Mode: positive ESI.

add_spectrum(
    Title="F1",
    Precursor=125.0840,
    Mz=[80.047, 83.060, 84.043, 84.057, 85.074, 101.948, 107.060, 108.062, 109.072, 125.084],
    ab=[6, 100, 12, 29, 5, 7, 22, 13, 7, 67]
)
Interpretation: Unknown. Retention time: 7.7 min.

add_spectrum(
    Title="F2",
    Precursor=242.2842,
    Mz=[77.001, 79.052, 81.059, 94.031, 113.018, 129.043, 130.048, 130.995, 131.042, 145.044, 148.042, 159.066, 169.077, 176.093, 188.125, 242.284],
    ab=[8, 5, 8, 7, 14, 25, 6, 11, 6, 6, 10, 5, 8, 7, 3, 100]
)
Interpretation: Tentative composition C16H36N+. Retention time: 7.5 min.

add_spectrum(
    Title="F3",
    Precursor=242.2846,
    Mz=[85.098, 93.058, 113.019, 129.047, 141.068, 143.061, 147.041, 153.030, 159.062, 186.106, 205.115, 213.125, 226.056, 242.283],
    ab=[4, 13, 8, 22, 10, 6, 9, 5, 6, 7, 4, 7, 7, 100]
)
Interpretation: Tentative composition C16H36N+. Retention time: 7.7 min.

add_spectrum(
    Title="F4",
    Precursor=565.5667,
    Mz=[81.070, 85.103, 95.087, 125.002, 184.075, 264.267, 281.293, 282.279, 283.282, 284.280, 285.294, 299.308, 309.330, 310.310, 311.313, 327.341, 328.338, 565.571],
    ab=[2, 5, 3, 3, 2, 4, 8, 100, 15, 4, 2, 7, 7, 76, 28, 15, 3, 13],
    ion=["", "", "", "", "", "", "C18H37N2+", "C18H36NO+", "", "", "", "", "", "C20H40NO+", "", "", "", ""]
)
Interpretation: Likely N-[2-(hexadecanoylamino)ethyl]octadecanamide, CCCCCCCCCCCCCCCCCC(=O)NCCNC(=O)CCCCCCCCCCCCCCC or a close isomer (C36H72N2O2, [M+H]+). Class: Fatty Acyls. A better scan would help confirm this. Estimated probability 0.74. Retention time: 6.8 min.
Ranked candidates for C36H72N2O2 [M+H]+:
- N-[2-(hexadecanoylamino)ethyl]octadecanamide, CCCCCCCCCCCCCCCCCC(=O)NCCNC(=O)CCCCCCCCCCCCCCC: 0.74
- not listed: 0.26

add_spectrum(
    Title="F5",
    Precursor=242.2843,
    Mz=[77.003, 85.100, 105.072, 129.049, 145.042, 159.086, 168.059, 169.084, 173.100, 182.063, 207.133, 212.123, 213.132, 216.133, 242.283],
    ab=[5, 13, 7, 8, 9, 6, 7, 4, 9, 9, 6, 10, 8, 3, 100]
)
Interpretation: Ion formula C16H36N+; adduct and structure open. Retention time: 7.8 min.

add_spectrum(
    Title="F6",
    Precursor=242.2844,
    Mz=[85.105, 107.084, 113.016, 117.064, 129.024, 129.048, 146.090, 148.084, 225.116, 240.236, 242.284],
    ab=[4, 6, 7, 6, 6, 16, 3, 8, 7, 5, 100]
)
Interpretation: Tentative composition C16H36N+. Retention time: 7.6 min.

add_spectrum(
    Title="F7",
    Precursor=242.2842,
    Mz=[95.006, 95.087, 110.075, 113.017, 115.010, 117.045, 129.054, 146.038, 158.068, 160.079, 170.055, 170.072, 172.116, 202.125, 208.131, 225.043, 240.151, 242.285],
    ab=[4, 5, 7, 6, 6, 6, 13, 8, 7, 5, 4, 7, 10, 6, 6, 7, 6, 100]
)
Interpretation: Tentative composition C16H36N+. Retention time: 7.5 min.

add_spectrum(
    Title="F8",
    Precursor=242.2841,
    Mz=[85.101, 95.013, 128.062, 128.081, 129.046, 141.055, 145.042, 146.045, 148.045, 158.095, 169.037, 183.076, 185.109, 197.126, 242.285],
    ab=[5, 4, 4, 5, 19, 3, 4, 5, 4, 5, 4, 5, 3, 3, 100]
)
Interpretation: Low-mass fragments fit 85.101 C6H13+. Retention time: 7.7 min.

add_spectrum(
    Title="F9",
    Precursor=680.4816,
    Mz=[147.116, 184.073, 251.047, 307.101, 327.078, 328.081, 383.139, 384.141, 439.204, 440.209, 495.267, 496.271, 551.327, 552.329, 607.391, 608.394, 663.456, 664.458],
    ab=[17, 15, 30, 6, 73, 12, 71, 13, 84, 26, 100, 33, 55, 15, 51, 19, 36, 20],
    ion=["C11H15+", "", "", "", "", "", "C22H24O4P+", "", "C26H32O4P+", "", "C30H40O4P+", "", "C34H48O4P+", "", "C38H56O4P+", "", "", "C42H65O4P+•"]
)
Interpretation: Likely Tris(2,4-di-tert-butylphenyl)phosphate, CC(C)(C)c1ccc(OP(=O)(Oc2ccc(C(C)(C)C)cc2C(C)(C)C)Oc2ccc(C(C)(C)C)cc2C(C)(C)C)c(C(C)(C)C)c1 (C42H63O4P, [M+NH4]+). Class: Organic phosphoric acids and derivatives. Estimated probability 0.71. Retention time: 7.1 min.
Ranked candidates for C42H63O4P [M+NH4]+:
- Tris(2,4-di-tert-butylphenyl)phosphate, CC(C)(C)c1ccc(OP(=O)(Oc2ccc(C(C)(C)C)cc2C(C)(C)C)Oc2ccc(C(C)(C)C)cc2C(C)(C)C)c(C(C)(C)C)c1: 0.71
- not listed: 0.29

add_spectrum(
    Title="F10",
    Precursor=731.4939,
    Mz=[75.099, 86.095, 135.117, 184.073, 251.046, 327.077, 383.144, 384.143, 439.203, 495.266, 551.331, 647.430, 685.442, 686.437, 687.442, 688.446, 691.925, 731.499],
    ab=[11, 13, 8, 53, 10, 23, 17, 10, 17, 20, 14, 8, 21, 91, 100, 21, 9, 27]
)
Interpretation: Low-mass fragments fit 135.117 C10H15+, 86.095 C5H12N+. Retention time: 7.1 min.

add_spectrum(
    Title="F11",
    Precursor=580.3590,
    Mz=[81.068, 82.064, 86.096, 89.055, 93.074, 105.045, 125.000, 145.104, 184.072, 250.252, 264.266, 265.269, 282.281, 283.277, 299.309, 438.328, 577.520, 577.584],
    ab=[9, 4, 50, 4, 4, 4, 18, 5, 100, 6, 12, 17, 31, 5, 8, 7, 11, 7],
    ion=["", "", "C5H12N+", "", "", "", "", "", "", "C17H32N+", "C18H34N+", "", "", "", "", "", "", ""]
)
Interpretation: Likely the lipid PC 20:1;O (C28H54NO9P, [M+H]+). Estimated probability 0.74. Retention time: 6.8 min.

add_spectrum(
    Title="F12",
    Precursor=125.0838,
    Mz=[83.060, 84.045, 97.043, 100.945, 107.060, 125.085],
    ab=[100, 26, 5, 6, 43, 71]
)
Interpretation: Low-mass fragments fit 84.045 C4H6NO+, 83.060 C4H7N2+. Retention time: 7.7 min.

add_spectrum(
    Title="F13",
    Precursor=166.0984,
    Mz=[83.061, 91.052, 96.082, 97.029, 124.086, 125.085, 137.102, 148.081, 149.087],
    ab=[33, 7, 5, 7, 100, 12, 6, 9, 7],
    ion=["C4H7N2+", "", "", "", "C6H10N3+", "", "", "", ""]
)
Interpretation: Likely formula C8H11N3O ([M+H]+, ion C8H12N3O+). A better scan would help confirm this. Estimated probability 0.74. Retention time: 7.3 min.
Ranked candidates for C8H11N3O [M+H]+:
- N-(2,5-dimethylpyrimidin-4-yl)acetamide, CC(=O)Nc1nc(C)ncc1C (in silico): 0.06
- CC(=O)Nc1cnc(C)nc1C (in silico): 0.03
- CC(=O)Nc1nc(C)cnc1C (in silico): 0.03
- not listed: 0.88

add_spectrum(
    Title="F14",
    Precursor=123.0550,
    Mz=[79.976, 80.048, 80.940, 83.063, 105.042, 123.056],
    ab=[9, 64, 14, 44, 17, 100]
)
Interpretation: Ion formula C6H7N2O+; adduct and structure open. A better scan would help confirm this. Retention time: 7.2 min.

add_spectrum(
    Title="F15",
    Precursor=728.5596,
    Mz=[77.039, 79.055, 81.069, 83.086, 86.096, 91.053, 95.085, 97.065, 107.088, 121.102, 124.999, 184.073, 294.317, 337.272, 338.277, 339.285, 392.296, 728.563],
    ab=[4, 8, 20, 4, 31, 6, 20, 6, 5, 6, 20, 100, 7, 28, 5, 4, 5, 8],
    ion=["", "C6H7+", "C6H9+", "C6H11+", "C5H12N+", "C7H7+", "C7H11+", "C6H9O+", "", "C9H13+", "", "", "", "C21H37O3+", "", "", "C27H38NO+", "C41H79NO7P+ precursor"]
)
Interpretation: Tentative composition C41H79NO7P+. Class: Glycerophospholipids. Estimated probability 0.88. Retention time: 6.7 min.

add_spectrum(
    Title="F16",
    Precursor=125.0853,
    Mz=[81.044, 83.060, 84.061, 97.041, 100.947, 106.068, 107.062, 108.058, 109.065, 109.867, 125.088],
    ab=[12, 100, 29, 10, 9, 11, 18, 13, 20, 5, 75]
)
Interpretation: Precursor loses NH3 to 108.058. Low-mass fragments fit 109.065 C7H9O+. Retention time: 7.2 min.

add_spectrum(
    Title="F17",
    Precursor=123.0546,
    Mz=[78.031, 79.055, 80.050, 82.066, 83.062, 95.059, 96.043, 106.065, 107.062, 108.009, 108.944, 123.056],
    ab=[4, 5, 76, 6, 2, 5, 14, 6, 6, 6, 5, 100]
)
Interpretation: Precursor loses HCN to 96.043. Low-mass fragments fit 80.050 C5H6N+. Tentative formulas, best first: C6H7N2O+ (score 0.49, explains 45%). Retention time: 7.2 min.

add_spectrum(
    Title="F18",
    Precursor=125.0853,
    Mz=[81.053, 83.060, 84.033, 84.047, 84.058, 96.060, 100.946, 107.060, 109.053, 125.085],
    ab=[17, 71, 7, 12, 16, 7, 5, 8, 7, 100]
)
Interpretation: No annotation. Retention time: 7.5 min.

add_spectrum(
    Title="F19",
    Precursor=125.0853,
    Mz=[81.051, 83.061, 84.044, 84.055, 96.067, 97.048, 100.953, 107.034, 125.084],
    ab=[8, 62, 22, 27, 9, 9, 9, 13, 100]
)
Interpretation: No annotation. Retention time: 7.2 min.

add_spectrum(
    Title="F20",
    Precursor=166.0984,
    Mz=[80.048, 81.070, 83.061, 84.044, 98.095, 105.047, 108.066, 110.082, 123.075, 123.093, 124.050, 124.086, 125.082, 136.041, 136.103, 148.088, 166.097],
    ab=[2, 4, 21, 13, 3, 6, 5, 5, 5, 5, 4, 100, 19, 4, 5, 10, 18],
    ion=["", "C6H9+", "", "C4H6NO+", "", "", "", "", "", "", "C5H6N3O+", "C6H10N3+", "", "", "", "", "C8H12N3O+ precursor"]
)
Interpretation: Likely formula C8H11N3O ([M+H]+, ion C8H12N3O+). A better scan would help confirm this. Estimated probability 0.80. Retention time: 7.8 min.
Ranked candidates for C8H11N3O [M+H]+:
- N-(2,5-dimethylpyrimidin-4-yl)acetamide, CC(=O)Nc1nc(C)ncc1C (in silico): 0.07
- CC(=O)Nc1cnc(C)nc1C (in silico): 0.03
- CC(=O)Nc1nc(C)cnc1C (in silico): 0.03
- not listed: 0.87

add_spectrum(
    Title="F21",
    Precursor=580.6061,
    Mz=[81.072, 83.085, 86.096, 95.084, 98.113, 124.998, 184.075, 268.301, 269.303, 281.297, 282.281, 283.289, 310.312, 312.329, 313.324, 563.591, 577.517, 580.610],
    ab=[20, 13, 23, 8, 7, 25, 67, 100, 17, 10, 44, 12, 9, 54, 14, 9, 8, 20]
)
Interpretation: Low-mass fragments fit 95.084 C7H11+, 86.096 C5H12N+, 83.085 C6H11+. Retention time: 7.6 min.

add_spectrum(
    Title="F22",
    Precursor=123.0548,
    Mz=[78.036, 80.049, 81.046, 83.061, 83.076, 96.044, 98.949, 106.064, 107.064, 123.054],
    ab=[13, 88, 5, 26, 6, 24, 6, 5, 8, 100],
    ion=["", "C5H6N+", "", "", "", "C5H6NO+", "", "", "", "C6H7N2O+ precursor"]
)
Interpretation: Likely Nicotinamide, NC(=O)c1cccnc1 (C6H6N2O, [M+H]+). Class: Pyridines and derivatives. Estimated probability 0.86. Retention time: 7.2 min.
Ranked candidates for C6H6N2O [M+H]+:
- Nicotinamide, NC(=O)c1cccnc1: 0.86
- not listed: 0.14

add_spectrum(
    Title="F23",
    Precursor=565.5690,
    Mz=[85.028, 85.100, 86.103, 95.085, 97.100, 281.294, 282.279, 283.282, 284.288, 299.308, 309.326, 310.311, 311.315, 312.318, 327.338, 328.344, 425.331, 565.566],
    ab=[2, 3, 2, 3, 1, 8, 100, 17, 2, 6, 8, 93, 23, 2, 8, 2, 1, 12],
    ion=["", "", "", "", "", "C18H37N2+", "C18H36NO+", "", "", "", "C20H41N2+", "C20H40NO+", "", "", "", "", "", "C36H73N2O2+ precursor"]
)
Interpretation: Likely N-[2-(hexadecanoylamino)ethyl]octadecanamide, CCCCCCCCCCCCCCCCCC(=O)NCCNC(=O)CCCCCCCCCCCCCCC or a close isomer (C36H72N2O2, [M+H]+). Class: Fatty Acyls. Estimated probability 0.73. Retention time: 6.7 min.
Ranked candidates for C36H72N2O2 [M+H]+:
- N-[2-(hexadecanoylamino)ethyl]octadecanamide, CCCCCCCCCCCCCCCCCC(=O)NCCNC(=O)CCCCCCCCCCCCCCC: 0.73
- not listed: 0.27

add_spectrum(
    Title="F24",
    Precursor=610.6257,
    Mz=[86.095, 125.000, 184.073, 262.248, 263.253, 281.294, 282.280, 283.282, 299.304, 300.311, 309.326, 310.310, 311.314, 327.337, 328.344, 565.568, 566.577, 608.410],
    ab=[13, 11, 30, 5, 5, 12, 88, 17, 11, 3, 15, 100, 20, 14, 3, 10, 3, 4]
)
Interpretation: Low-mass fragments fit 86.095 C5H12N+. Tentative formulas, best first: C38H80N3O2+ (score 0.12, explains 68%). Retention time: 6.7 min.

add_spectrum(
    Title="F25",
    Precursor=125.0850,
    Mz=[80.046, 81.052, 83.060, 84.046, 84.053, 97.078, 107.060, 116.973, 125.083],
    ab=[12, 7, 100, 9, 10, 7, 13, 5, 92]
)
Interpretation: Unknown. Retention time: 7.5 min.

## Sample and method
Species: Mus musculus
Acquired on: maXis
Preparation in this study: Two-step extraction: 50% methanol then 3:1 dichloromethane:methanol. Kinetex C8 50x2.1 mm column, water and acetonitrile with 0.1% formic acid, maXis QTOF mass spectrometer.
Study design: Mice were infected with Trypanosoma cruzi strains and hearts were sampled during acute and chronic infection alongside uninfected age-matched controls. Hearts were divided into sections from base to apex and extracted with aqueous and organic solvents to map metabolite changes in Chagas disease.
Health: chronic Trypanosoma cruzi infection (Chagas disease)
Material: heart tissue
Data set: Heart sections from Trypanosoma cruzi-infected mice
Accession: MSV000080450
